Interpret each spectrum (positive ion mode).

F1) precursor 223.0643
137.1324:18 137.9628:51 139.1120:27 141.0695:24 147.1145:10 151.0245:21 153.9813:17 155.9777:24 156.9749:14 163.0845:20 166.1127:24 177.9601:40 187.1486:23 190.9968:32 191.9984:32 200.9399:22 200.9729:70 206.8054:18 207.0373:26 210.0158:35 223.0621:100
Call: Fragments with one fitting formula: 141.0695 C11H9+. tR 12.8 min.

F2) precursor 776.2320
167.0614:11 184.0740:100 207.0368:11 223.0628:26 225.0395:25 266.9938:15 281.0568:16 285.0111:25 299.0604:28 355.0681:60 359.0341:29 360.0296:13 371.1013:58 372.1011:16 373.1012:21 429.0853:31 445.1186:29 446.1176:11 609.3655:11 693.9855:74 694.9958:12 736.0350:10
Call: Likely siloxane background ion. A better scan would help confirm this. tR 12.8 min.

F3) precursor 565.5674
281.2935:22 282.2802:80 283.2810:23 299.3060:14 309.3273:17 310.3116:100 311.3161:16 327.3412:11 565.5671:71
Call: [M+H]+ of C36H72N2O2; probably N-[2-(hexadecanoylamino)ethyl]octadecanamide, CCCCCCCCCCCCCCCCCC(=O)NCCNC(=O)CCCCCCCCCCCCCCC or a near isomer. tR 12.8 min.
Possible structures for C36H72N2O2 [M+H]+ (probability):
- N-[2-(hexadecanoylamino)ethyl]octadecanamide, CCCCCCCCCCCCCCCCCC(=O)NCCNC(=O)CCCCCCCCCCCCCCC (73%)
- not listed (27%)

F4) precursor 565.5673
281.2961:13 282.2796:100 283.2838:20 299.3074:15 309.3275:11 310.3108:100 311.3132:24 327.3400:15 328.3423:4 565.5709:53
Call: Candidate ion formulas, none certain: C36H73N2O2+ (score 0.60, explains 51%). The first would be C36H72N2O2 as [M+H]+. Under C36H73N2O2+: assigned ions: 310.3108 C20H40NO+, 282.2796 C18H36NO+, 281.2961 C18H37N2+. tR 12.8 min.

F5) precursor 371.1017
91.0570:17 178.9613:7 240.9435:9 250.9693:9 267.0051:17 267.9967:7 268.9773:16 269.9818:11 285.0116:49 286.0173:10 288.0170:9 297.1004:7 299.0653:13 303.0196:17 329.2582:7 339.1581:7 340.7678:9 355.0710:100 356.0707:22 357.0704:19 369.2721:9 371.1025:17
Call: Likely siloxane background ion. tR 12.9 min.

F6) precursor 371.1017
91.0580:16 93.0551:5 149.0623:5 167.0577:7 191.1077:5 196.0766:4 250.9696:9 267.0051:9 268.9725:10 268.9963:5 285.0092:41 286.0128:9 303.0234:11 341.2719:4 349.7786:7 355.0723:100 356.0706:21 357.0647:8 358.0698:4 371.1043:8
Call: Likely siloxane background ion. tR 12.9 min.

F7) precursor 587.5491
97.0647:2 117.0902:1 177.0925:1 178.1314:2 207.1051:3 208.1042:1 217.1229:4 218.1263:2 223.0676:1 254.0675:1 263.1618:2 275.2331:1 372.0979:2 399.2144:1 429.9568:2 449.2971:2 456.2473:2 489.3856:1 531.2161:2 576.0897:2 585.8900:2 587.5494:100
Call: Ion formula C36H72N2NaO2+; adduct and structure open. This ion alone may not settle the call. tR 13.0 min.

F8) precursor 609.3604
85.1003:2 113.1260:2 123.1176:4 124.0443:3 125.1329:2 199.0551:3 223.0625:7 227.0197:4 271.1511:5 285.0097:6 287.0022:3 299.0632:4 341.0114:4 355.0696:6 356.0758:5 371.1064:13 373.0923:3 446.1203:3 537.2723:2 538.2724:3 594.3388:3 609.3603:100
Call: Fragments with one fitting formula: 125.1329 C9H17+, 123.1176 C9H15+, 85.1003 C6H13+. tR 13.0 min.

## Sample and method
Mass spectrometer: maXis 4G
Sample metadata: run type: blank
Study: Nobel twin study blood plasma
